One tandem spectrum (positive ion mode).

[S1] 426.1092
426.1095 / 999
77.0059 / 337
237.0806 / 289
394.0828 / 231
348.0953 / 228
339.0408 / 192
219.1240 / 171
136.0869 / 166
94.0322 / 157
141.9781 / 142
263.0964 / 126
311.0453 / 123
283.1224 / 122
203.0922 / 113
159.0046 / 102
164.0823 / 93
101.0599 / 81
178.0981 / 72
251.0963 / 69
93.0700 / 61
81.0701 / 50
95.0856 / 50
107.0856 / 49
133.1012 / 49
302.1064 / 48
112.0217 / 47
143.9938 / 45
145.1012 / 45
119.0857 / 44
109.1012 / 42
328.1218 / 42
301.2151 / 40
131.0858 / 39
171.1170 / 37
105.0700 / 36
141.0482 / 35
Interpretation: Precursor loses CH4O to 394.0828. Small ions: 136.0869 C7H10N3+, 101.0599 C5H9O2+, 93.0700 C7H9+. No formula scored well. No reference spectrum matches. RT = 490 s

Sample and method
Source given for the study: environmental samples
MS platform: Q Exactive
Study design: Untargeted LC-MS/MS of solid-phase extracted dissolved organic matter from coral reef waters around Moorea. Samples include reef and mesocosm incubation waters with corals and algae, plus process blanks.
Extract: solid-phase extraction (PPL)
Material: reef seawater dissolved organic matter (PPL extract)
Setting: coral reef, Moorea
Study: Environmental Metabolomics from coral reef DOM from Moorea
